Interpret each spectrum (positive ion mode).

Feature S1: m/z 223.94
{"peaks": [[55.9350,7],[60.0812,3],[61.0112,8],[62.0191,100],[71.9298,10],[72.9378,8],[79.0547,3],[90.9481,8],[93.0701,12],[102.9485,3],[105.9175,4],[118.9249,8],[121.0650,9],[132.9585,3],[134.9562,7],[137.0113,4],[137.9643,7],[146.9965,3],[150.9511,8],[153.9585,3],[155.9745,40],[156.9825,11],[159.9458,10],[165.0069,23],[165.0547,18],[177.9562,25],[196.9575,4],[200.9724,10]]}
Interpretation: No confident match or formula. It comes off at 3.7 min.

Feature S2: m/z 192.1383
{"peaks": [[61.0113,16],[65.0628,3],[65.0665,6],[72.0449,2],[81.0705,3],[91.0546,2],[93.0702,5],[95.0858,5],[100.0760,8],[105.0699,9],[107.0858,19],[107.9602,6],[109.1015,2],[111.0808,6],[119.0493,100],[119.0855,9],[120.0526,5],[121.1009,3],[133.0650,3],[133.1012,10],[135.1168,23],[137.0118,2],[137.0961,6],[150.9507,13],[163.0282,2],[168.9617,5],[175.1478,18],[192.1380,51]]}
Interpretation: By mass alone: 137.0961 C9H13O+, 135.1168 C10H15+, 133.1012 C10H13+, 119.0855 C9H11+, 111.0808 C7H11O+, 107.0858 C8H11+, 105.0699 C8H9+, 100.0760 C5H10NO+, 93.0702 C7H9+. It comes off at 3.8 min.

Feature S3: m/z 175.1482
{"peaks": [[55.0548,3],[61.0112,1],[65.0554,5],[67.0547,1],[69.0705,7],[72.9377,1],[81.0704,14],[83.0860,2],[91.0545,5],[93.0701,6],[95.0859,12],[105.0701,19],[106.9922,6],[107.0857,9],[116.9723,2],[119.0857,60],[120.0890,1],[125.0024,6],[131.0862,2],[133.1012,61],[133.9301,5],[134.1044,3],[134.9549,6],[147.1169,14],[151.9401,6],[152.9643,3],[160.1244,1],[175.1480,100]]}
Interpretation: By mass alone: 147.1169 C11H15+, 133.1012 C10H13+, 119.0857 C9H11+, 107.0857 C8H11+, 105.0701 C8H9+, 95.0859 C7H11+, 93.0701 C7H9+, 91.0545 C7H7+, 81.0704 C6H9+, 69.0705 C5H9+, 55.0548 C4H7+. It comes off at 3.8 min.

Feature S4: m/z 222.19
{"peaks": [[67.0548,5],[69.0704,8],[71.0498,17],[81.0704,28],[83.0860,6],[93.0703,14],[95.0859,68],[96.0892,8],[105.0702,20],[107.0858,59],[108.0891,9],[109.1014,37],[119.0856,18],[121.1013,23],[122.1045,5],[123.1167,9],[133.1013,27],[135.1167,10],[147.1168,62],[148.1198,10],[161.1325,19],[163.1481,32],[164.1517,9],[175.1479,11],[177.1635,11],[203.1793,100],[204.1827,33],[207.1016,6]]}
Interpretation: No confident match or formula. It comes off at 3.8 min.

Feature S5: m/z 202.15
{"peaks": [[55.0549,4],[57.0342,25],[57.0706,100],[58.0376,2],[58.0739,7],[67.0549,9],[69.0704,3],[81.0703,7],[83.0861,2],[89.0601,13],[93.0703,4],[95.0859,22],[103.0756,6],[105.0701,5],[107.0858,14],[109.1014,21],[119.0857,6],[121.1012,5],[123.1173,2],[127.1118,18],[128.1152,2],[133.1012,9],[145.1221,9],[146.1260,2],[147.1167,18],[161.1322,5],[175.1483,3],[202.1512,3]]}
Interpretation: Unassigned. It comes off at 3.8 min.

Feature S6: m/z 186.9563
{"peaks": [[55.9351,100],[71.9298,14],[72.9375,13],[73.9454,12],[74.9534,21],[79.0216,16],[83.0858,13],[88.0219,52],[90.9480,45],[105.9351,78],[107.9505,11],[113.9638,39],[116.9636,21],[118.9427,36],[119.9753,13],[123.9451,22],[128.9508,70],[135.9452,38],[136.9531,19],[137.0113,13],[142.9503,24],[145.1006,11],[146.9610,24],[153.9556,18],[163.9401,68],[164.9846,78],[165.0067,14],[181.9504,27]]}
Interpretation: Likely inorganic or metal-containing ion. It comes off at 3.8 min.

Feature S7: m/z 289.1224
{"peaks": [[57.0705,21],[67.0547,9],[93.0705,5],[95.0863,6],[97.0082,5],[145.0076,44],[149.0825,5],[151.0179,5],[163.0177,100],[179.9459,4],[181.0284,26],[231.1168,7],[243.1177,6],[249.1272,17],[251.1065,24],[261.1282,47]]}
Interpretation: By mass alone: 67.0547 C5H7+. It comes off at 3.8 min.

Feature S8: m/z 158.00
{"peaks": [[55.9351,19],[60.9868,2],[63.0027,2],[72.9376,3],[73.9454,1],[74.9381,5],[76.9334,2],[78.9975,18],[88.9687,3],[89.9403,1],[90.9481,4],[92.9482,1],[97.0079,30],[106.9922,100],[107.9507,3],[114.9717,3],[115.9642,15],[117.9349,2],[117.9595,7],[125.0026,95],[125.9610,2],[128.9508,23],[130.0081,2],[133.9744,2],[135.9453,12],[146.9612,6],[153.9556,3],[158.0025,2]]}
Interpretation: Likely inorganic or metal-containing ion. It comes off at 3.8 min.

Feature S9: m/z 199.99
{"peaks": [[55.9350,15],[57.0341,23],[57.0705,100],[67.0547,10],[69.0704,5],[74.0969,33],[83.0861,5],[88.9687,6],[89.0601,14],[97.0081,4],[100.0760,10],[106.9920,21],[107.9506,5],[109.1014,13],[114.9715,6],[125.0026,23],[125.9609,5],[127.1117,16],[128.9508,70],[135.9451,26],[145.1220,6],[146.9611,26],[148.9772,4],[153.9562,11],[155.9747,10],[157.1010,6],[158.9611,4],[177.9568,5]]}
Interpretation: Probably not a sample metabolite as such: iron adduct ion, FeC4H13O3Cl+. This scan alone may not settle the call. It comes off at 3.8 min.

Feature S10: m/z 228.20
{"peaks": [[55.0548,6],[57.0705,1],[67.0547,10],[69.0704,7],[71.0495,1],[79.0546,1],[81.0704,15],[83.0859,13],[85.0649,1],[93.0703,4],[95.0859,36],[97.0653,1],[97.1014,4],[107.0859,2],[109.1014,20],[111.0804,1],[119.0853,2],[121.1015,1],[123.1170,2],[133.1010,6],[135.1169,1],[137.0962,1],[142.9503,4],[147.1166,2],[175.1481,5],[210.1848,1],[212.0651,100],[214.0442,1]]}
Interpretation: Unknown. It comes off at 3.9 min.

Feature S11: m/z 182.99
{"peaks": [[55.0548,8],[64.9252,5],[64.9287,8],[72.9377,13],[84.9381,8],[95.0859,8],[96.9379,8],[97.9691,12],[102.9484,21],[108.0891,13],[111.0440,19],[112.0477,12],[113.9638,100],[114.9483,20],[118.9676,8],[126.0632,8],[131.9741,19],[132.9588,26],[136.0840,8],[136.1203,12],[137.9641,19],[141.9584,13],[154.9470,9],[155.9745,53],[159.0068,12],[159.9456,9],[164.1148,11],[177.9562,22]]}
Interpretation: Likely inorganic or metal-containing ion. It comes off at 3.9 min.

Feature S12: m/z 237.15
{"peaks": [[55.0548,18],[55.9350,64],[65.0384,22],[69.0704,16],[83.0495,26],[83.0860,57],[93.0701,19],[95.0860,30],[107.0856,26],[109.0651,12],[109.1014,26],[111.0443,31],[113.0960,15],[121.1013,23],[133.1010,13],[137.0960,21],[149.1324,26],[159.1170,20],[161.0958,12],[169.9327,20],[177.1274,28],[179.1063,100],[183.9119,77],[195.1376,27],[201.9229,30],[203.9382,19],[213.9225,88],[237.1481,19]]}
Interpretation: By mass alone: 159.1170 C12H15+, 149.1324 C11H17+, 137.0960 C9H13O+, 133.1010 C10H13+, 113.0960 C7H13O+, 111.0443 C6H7O2+, 109.1014 C8H13+, 109.0651 C7H9O+, 107.0856 C8H11+, 95.0860 C7H11+, 93.0701 C7H9+, 83.0860 C6H11+, 83.0495 C5H7O+, 69.0704 C5H9+, 65.0384 C5H5+, 55.0548 C4H7+. It comes off at 3.9 min.

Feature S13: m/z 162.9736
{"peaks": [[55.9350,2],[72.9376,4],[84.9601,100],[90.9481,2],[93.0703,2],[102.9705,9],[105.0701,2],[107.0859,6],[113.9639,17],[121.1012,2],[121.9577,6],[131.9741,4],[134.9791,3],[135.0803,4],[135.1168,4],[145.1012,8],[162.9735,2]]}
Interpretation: Likely inorganic or metal-containing ion. It comes off at 3.9 min.

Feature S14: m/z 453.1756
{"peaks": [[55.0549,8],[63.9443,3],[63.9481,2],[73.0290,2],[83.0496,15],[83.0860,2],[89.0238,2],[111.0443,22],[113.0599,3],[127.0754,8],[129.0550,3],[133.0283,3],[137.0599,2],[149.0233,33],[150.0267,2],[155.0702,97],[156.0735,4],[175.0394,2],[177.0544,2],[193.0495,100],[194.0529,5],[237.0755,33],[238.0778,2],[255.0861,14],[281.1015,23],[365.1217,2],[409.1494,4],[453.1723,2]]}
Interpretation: By mass alone: 155.0702 C8H11O3+, 149.0233 C8H5O3+, 127.0754 C7H11O2+, 111.0443 C6H7O2+, 83.0496 C5H7O+. Often a marker: 149.0233 (phthalate); isomers are possible. It comes off at 3.9 min.

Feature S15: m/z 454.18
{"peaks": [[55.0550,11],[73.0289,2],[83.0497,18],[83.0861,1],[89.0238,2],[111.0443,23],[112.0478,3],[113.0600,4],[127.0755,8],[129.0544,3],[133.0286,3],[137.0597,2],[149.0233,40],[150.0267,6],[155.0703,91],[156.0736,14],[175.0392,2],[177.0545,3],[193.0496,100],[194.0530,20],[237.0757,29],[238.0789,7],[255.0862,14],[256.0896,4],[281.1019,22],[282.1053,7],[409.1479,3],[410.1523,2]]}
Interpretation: Best ion formula, uncertain: C22H29O10+. The selected precursor is its M+1 isotope peak. It comes off at 3.9 min.

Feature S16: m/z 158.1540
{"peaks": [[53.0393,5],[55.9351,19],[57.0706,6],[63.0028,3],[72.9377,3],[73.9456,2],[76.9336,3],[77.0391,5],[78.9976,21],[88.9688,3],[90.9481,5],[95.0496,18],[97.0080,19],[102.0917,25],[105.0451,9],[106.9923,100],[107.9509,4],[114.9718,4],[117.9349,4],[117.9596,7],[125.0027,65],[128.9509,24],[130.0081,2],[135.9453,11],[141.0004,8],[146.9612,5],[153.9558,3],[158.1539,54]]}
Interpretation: By mass alone: 102.0917 C5H12NO+. It comes off at 3.9 min.

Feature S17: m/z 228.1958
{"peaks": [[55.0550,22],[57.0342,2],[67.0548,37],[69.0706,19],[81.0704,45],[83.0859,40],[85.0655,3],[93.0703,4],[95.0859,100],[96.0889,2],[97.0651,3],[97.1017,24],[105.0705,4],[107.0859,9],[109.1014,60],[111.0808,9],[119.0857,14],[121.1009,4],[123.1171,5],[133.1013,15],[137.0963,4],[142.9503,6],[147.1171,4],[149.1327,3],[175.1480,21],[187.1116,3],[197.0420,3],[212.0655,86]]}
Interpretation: By mass alone: 123.1171 C9H15+, 111.0808 C7H11O+, 109.1014 C8H13+, 97.1017 C7H13+, 95.0859 C7H11+, 83.0859 C6H11+, 81.0704 C6H9+, 67.0548 C5H7+. It comes off at 3.9 min.

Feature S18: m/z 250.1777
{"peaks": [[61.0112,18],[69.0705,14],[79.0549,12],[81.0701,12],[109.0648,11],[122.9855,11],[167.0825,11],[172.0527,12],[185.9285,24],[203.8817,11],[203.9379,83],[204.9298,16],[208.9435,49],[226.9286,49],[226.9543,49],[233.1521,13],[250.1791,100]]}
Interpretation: By mass alone: 81.0701 C6H9+, 69.0705 C5H9+. It comes off at 3.9 min.

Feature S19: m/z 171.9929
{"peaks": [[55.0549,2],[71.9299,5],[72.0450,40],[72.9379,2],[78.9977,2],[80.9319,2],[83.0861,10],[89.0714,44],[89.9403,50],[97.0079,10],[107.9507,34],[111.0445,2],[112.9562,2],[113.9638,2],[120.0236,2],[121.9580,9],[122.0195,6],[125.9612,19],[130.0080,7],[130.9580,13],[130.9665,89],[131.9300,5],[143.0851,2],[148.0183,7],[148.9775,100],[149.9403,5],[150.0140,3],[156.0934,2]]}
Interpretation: Likely inorganic or metal-containing ion. It comes off at 3.9 min.

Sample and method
Source: Euphorbiaceae
Mass spectrometer: Q-Exactive Plus
Study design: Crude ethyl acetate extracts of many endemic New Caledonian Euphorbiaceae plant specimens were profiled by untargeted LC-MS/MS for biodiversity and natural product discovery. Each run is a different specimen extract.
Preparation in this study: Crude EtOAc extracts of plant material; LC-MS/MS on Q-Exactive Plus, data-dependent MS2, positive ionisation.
Extract: ethyl acetate
Method: Q-Exactive Plus, ddMS2, positive mode
Material: plant crude extract
Setting: New Caledonia
Study: New Caledonian Euphorbiaceae part2
Accession: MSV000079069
